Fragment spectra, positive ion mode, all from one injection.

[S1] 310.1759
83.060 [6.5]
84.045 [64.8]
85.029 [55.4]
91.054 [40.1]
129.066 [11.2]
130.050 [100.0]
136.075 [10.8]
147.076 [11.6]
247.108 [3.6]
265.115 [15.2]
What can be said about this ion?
Low-mass fragments fit 147.076 C5H11N2O3+, 130.050 C5H8NO3+, 129.066 C5H9N2O2+, 91.054 C7H7+, 85.029 C4H5O2+, 84.045 C4H6NO+, 83.060 C4H7N2+. Often a marker: 91.054 (benzyl or tropylium), 84.045 (glutamate or glutamine fragment); isomers are possible. Observed at 7.3 min.

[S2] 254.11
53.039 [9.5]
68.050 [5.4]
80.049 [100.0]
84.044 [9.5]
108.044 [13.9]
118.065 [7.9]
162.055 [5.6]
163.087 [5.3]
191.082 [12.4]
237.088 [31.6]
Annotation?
Low-mass fragments fit 84.044 C4H6NO+, 80.049 C5H6N+, 68.050 C4H6N+, 53.039 C4H5+. Observed at 7.3 min.

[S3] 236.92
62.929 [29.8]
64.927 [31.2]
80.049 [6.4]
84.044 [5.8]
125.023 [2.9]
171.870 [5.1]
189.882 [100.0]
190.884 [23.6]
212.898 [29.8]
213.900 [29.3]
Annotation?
Likely inorganic or metal-containing ion. Observed at 7.3 min.

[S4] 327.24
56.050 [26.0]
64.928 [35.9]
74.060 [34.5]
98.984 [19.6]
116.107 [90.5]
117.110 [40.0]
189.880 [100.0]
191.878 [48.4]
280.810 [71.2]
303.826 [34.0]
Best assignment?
Low-mass fragments fit 116.107 C6H14NO+, 74.060 C3H8NO+, 56.050 C3H6N+. Observed at 7.3 min.

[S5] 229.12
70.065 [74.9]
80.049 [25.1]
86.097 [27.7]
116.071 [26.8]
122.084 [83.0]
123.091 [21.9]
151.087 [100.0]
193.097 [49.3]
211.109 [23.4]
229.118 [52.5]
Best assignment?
Low-mass fragments fit 151.087 C8H11N2O+, 116.071 C5H10NO2+, 86.097 C5H12N+, 80.049 C5H6N+, 70.065 C4H8N+. Often a marker: 86.097 (leucine or isoleucine immonium), 70.065 (proline immonium); isomers are possible. Observed at 7.3 min.

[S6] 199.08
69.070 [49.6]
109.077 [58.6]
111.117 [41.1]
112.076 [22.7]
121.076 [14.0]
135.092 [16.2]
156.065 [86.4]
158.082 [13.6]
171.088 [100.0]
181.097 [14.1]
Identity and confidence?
Low-mass fragments fit 111.117 C8H15+, 69.070 C5H9+. Observed at 7.3 min.

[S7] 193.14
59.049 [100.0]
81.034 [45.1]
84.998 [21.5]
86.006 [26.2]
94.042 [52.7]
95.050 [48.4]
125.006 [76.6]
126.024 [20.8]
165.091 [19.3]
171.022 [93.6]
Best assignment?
Unassigned. Observed at 7.4 min.

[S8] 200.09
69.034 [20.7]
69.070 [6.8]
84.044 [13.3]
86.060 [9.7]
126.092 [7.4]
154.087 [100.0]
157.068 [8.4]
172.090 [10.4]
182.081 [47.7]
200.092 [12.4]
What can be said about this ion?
Low-mass fragments fit 154.087 C8H12NO2+, 86.060 C4H8NO+, 84.044 C4H6NO+, 69.070 C5H9+, 69.034 C4H5O+. Observed at 7.4 min.

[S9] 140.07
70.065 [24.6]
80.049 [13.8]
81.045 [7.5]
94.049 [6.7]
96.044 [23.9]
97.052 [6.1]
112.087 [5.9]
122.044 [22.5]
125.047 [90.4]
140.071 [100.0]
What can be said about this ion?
Low-mass fragments fit 96.044 C5H6NO+, 81.045 C4H5N2+, 80.049 C5H6N+, 70.065 C4H8N+. Often a marker: 70.065 (proline immonium); isomers are possible. Observed at 7.4 min.

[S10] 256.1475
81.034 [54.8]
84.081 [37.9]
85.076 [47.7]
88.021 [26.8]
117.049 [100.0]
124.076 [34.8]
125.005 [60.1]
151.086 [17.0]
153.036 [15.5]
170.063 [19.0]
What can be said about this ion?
Low-mass fragments fit 124.076 C7H10NO+, 85.076 C4H9N2+, 84.081 C5H10N+, 81.034 C5H5O+. Often a marker: 84.081 (lysine or pipecolate immonium); isomers are possible. Observed at 7.4 min.

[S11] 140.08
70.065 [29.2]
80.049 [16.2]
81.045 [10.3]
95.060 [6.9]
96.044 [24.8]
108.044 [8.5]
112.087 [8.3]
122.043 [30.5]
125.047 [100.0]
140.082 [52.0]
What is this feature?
Low-mass fragments fit 112.087 C5H10N3+, 108.044 C6H6NO+, 96.044 C5H6NO+, 95.060 C5H7N2+, 80.049 C5H6N+, 70.065 C4H8N+. Often a marker: 70.065 (proline immonium); isomers are possible. Observed at 7.4 min.

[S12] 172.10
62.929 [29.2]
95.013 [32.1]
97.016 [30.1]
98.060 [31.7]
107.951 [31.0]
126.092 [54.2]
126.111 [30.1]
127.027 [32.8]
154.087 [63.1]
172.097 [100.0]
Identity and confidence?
Not annotated. Observed at 7.4 min.

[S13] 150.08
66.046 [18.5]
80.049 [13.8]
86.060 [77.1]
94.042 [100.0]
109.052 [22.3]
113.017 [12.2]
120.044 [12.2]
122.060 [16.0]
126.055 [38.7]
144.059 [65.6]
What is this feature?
Low-mass fragments fit 122.060 C7H8NO+, 120.044 C7H6NO+, 80.049 C5H6N+. Observed at 7.4 min.

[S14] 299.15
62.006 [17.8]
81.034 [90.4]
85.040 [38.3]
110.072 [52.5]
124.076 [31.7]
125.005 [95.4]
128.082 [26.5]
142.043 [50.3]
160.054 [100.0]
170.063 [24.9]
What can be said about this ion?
Low-mass fragments fit 128.082 C5H10N3O+, 124.076 C7H10NO+, 110.072 C5H8N3+, 85.040 C3H5N2O+, 81.034 C5H5O+. Often a marker: 110.072 (histidine immonium); isomers are possible. Observed at 7.4 min.

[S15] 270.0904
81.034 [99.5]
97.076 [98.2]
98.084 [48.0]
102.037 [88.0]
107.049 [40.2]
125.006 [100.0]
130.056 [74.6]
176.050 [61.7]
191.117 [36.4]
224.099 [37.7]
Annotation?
Low-mass fragments fit 107.049 C7H7O+, 97.076 C5H9N2+, 81.034 C5H5O+. Observed at 7.4 min.

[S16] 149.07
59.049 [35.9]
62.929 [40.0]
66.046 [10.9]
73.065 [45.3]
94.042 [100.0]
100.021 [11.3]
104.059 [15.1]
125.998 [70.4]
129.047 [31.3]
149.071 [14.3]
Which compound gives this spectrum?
Low-mass fragments fit 73.065 C4H9O+, 59.049 C3H7O+. Observed at 7.4 min.

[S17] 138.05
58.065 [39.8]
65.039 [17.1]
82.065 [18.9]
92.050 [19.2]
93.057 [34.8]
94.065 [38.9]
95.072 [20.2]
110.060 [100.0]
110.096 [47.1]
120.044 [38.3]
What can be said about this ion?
Low-mass fragments fit 65.039 C5H5+. Observed at 7.4 min.

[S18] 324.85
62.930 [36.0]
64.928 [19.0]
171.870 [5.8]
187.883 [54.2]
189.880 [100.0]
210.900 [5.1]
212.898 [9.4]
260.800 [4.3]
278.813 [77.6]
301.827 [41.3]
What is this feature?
Likely inorganic or metal-containing ion. Observed at 7.4 min.

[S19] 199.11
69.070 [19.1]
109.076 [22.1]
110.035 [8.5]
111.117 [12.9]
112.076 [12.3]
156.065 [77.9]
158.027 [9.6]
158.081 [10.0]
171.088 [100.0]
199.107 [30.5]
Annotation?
Low-mass fragments fit 111.117 C8H15+, 109.076 C6H9N2+, 69.070 C5H9+. Observed at 7.4 min.

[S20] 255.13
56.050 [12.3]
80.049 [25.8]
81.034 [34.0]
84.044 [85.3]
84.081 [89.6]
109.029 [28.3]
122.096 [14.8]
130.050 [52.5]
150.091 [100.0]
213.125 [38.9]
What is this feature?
Low-mass fragments fit 130.050 C5H8NO3+, 84.081 C5H10N+, 84.044 C4H6NO+, 56.050 C3H6N+. Often a marker: 84.081 (lysine or pipecolate immonium), 84.044 (glutamate or glutamine fragment); isomers are possible. Observed at 7.4 min.

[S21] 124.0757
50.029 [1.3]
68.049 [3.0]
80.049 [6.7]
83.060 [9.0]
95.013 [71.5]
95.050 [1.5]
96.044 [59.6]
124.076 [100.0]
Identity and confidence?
Low-mass fragments fit 96.044 C5H6NO+, 83.060 C4H7N2+, 80.049 C5H6N+. Observed at 7.4 min.

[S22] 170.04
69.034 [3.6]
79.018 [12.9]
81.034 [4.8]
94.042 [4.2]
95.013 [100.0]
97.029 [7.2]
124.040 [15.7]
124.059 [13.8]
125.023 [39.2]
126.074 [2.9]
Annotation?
Low-mass fragments fit 97.029 C5H5O2+, 95.013 C5H3O2+, 79.018 C5H3O+. Observed at 7.5 min.

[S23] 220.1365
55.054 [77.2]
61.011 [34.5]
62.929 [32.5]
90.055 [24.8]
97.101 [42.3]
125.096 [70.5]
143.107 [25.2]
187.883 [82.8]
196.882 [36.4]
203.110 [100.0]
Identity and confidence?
Low-mass fragments fit 143.107 C8H15O2+, 97.101 C7H13+, 90.055 C3H8NO2+, 55.054 C4H7+. Observed at 7.5 min.

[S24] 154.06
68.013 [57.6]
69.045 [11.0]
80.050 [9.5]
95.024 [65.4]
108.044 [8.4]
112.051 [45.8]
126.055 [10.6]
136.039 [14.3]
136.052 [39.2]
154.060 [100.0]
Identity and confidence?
Low-mass fragments fit 126.055 C6H8NO2+, 112.051 C4H6N3O+, 108.044 C6H6NO+, 95.024 C4H3N2O+, 80.050 C5H6N+, 69.045 C3H5N2+, 68.013 C3H2NO+. Observed at 7.5 min.

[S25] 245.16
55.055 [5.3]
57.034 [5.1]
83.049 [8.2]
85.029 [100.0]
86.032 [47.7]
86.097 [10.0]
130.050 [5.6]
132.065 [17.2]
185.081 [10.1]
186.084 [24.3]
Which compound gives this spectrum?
Low-mass fragments fit 132.065 C5H10NO3+, 130.050 C5H8NO3+, 86.097 C5H12N+. Observed at 7.5 min.

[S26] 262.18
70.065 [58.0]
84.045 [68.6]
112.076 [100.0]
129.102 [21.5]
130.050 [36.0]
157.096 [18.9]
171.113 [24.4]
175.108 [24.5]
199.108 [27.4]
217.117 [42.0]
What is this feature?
Low-mass fragments fit 112.076 C6H10NO+, 84.045 C4H6NO+, 70.065 C4H8N+. Often a marker: 84.045 (glutamate or glutamine fragment), 70.065 (proline immonium); isomers are possible. Observed at 7.5 min.

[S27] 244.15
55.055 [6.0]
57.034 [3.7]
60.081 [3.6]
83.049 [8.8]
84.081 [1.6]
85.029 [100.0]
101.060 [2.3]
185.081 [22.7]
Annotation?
Low-mass fragments fit 55.055 C4H7+. Observed at 7.5 min.

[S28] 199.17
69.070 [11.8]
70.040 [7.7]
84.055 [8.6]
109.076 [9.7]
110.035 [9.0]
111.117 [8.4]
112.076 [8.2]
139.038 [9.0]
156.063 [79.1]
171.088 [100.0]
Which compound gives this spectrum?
Low-mass fragments fit 111.117 C8H15+, 69.070 C5H9+. Observed at 7.5 min.

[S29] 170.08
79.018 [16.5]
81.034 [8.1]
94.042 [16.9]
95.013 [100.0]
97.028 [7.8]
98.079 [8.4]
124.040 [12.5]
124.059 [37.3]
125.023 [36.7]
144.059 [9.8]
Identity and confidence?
Low-mass fragments fit 124.040 C6H6NO2+, 97.028 C5H5O2+, 95.013 C5H3O2+, 81.034 C5H5O+, 79.018 C5H3O+. Observed at 7.5 min.

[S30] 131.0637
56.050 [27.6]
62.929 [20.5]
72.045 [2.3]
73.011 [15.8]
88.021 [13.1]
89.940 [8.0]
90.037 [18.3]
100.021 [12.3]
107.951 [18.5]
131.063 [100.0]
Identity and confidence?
Low-mass fragments fit 56.050 C3H6N+. Observed at 7.5 min.

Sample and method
Organism or sample type: Homo sapiens
MS platform: Q Exactive
Preparation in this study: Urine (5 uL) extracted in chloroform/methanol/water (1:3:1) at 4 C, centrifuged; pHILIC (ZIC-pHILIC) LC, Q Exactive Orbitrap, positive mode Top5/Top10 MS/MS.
This injection: clinical group: resistant hypertension patients; extract: chloroform/methanol/water (1:3:1); smoking: NonSmoker; material: urine; method: pHILIC, Q Exactive, positive mode MS/MS
Title: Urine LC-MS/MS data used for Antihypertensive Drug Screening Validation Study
